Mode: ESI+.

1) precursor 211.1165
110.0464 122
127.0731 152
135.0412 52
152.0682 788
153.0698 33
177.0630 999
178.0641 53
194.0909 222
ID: Neutral losses: NH3 to 194.0909. Tentative formulas, best first: C7H16N4NaO2+ (54% of fragment height). tR 21 s.

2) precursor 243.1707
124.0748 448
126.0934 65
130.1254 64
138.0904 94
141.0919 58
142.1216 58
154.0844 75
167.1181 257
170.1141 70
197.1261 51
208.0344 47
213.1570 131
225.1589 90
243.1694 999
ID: Ion formula probably C12H23N2O3+. This ion alone may not settle the call. tR 27 s.

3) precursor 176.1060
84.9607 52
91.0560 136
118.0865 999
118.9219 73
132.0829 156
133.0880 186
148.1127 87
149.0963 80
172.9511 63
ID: Ion formula probably C11H14NO+. May be an in-source fragment. Some main peaks are unassigned, so the spectrum may be mixed. tR 29 s.

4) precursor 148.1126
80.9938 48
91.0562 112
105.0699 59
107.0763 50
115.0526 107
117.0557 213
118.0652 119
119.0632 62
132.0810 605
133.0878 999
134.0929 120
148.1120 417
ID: Ion formula C10H14N+; adduct and structure open. May be an in-source fragment. tR 38 s.

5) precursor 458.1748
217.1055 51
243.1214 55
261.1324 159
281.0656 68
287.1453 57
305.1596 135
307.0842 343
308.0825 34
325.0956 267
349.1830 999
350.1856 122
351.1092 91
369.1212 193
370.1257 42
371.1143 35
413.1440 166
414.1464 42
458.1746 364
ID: [M+Na]+ of C16H34O11S; best candidate, uncertain: O=S(=O)(O)CCOCCOCCOCCOCCOCCOCCOCCO. What was isolated is the M+1 isotope of that ion. tR 150 s.

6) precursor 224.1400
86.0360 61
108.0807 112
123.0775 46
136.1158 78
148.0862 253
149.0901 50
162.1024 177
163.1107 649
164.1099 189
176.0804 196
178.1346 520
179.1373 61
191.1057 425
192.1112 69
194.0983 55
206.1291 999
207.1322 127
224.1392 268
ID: Ion formula probably C11H18N3O2+. tR 155 s.
Assigned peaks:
  108.0807 C7H10N+
  162.1024 C9H12N3+
  163.1107 C9H13N3+•
  178.1346 C10H16N3+
  191.1057 C10H13N3O+•
  206.1291 C11H16N3O+
  224.1392 precursor

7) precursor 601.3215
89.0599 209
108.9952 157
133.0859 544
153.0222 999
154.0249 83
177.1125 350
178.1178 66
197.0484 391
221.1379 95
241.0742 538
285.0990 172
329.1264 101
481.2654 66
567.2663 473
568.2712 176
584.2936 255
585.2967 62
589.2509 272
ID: Neutral losses: NH3 to 584.2936. Fragments with one fitting formula: 89.0599 C4H9O2+. Commonly read as 89.0599 (polyethylene glycol unit), though other structures fit. tR 178 s.

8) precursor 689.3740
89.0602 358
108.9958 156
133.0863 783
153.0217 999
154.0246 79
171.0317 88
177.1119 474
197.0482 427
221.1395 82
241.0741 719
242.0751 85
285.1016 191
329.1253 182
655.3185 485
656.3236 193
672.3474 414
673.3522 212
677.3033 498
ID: Ion formula probably C26H61N2O16S+. This ion alone may not settle the call. tR 189 s.
Assigned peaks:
  89.0602 C4H9O2+
  108.9958 C2H5O3S+
  153.0217 C4H9O4S+
  197.0482 C6H13O5S+
  241.0741 C8H17O6S+
  329.1253 C15H21O8+

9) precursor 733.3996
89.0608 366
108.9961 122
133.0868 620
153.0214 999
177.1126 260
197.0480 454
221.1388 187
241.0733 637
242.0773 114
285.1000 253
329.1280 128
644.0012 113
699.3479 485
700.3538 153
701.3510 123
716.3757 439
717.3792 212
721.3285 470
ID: Neutral losses: NH3 to 716.3757. tR 194 s.

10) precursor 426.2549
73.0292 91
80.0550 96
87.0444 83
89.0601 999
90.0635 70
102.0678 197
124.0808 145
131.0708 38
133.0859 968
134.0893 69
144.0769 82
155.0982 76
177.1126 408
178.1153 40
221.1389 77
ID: Fragments with one fitting formula: 144.0769 C5H10N3O2+, 89.0601 C4H9O2+, 87.0444 C4H7O2+, 73.0292 C3H5O2+. Commonly read as 89.0601 (polyethylene glycol unit), though other structures fit. tR 225 s.

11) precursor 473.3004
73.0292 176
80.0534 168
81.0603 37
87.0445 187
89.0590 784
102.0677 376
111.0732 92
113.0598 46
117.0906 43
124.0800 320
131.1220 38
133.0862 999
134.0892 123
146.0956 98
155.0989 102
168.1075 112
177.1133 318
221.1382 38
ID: Fragments with one fitting formula: 87.0445 C4H7O2+, 73.0292 C3H5O2+. tR 255 s.

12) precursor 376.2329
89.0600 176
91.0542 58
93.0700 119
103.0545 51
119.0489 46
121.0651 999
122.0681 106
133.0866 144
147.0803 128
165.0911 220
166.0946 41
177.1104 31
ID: [M+NH4]+ of C18H30O7, probably OCCOCCOCCOCCOCCOCCOc1ccccc1. tR 256 s.
Assigned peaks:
  89.0600 C4H9O2+ from *CCOCCO
  91.0542 C7H7+
  93.0700 C7H9+
  103.0545 C8H7+
  119.0489 C8H7O+
  121.0651 C8H9O+ from *CCOc1ccccc1
Possible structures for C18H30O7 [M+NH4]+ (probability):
  OCCOCCOCCOCCOCCOCCOc1ccccc1 (0.75)
  other (0.25)

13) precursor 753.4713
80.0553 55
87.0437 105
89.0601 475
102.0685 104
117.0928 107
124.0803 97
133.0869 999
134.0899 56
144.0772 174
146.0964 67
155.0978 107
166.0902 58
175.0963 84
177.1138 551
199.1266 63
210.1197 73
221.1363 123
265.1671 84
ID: Fragments with one fitting formula: 146.0964 C10H12N+, 89.0601 C4H9O2+, 87.0437 C4H7O2+. Commonly read as 89.0601 (polyethylene glycol unit), though other structures fit. tR 259 s.

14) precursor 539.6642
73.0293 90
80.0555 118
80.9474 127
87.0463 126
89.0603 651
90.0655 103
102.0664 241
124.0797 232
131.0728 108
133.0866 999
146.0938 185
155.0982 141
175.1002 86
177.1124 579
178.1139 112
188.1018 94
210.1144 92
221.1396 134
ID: Fragments with one fitting formula: 89.0603 C4H9O2+, 73.0293 C3H5O2+. Commonly read as 89.0603 (polyethylene glycol unit), though other structures fit. tR 262 s.

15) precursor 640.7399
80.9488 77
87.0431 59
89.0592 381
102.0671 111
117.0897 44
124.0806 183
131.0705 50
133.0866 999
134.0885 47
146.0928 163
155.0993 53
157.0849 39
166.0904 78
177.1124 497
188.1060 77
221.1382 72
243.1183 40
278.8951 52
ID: Fragments with one fitting formula: 89.0592 C4H9O2+. Commonly read as 89.0592 (polyethylene glycol unit), though other structures fit. tR 270 s.

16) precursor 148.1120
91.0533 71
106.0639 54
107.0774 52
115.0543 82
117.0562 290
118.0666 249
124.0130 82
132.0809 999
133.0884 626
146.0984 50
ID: Ion formula probably C10H14N+. The call may need more than this one scan. tR 279 s.
Assigned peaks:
  132.0809 C9H10N+
Possible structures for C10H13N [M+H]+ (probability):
  Actinidine, Cc1cncc2c1CCC2C (0.16)
  other (0.84)

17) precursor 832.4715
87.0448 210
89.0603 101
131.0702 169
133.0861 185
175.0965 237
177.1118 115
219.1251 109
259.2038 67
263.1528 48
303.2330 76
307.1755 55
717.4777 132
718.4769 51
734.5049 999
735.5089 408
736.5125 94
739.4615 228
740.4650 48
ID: Fragments with one fitting formula: 89.0603 C4H9O2+, 87.0448 C4H7O2+. tR 308 s.

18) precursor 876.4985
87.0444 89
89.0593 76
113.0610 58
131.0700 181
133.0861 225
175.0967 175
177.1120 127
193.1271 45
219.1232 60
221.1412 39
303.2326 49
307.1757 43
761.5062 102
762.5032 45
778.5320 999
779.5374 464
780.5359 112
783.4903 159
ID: Fragments with one fitting formula: 89.0593 C4H9O2+, 87.0444 C4H7O2+. tR 309 s.

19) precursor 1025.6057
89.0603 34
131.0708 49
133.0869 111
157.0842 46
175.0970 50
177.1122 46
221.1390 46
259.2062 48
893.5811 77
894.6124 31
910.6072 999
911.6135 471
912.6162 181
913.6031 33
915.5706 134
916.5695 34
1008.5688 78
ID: Ion formula probably C54H89O18+. tR 311 s.
Assigned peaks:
  259.2062 C18H27O+
  910.6072 C50H86O14+•
  915.5706 C48H83O16+
Possible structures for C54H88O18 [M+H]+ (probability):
  Elaiophylin, CCC1C(C)OC(O)(C(C)C(O)C(C)C2OC(=O)C=CC=CC(C)C(C(C)C(O)C(C)C3(O)CC(OC4CC(O)C(O)C(C)O4)C(CC)C(C)O3)OC(=O)C=CC=CC2C)CC1OC1CC(O)C(O)C(C)O1 (0.15)
  other (0.85)

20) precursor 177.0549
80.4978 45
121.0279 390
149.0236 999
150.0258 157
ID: [M+H-H2O]+ of C10H10O4; best candidate, uncertain: Monoethyl phthalate, CCOC(=O)c1ccccc1C(=O)O. tR 314 s.
Assigned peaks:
  121.0279 C7H5O2+
  149.0236 C8H5O3+
Possible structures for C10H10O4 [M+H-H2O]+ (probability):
  Monoethyl phthalate, CCOC(=O)c1ccccc1C(=O)O (0.60)
  other (0.40)

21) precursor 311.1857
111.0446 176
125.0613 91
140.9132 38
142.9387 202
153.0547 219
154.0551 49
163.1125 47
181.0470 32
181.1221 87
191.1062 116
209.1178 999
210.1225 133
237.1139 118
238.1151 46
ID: Likely formula C17H26O5 ([M+H]+, ion C17H27O5+). tR 328 s.
Assigned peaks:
  111.0446 C6H7O2+
  153.0547 C8H9O3+
  163.1125 C11H15O+
  181.1221 C11H17O2+
  191.1062 C12H15O2+
  209.1178 C12H17O3+
  237.1139 C13H17O4+

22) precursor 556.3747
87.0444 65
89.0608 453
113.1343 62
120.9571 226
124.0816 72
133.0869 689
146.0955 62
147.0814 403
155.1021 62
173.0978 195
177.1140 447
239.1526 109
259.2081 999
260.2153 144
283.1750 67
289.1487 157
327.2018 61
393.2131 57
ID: Fragments with one fitting formula: 89.0608 C4H9O2+, 87.0444 C4H7O2+. Commonly read as 89.0608 (polyethylene glycol unit), though other structures fit. tR 347 s.

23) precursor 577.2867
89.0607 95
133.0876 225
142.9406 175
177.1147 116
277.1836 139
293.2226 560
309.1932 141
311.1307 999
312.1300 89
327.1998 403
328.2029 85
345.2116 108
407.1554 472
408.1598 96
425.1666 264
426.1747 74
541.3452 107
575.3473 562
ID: Fragments with one fitting formula: 89.0607 C4H9O2+. tR 357 s.

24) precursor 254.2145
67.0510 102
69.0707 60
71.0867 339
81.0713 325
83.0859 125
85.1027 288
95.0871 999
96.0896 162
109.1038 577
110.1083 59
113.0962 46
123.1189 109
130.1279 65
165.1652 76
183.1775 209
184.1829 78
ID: No confident match or formula. tR 358 s.

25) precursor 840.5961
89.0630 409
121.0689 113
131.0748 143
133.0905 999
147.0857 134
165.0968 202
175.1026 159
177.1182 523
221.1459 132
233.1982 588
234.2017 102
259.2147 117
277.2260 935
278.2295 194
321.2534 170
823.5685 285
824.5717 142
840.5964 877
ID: Ion formula probably C50H82NO9+. This ion alone may not settle the call. tR 400 s.

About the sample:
Mass spectrometer: maXis
Method: C18 RP-UHPLC, Bruker maXis Impact
Run type: blank
Data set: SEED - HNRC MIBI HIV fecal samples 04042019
Tags: CMI, SEED, HIV, fecal, Human
MassIVE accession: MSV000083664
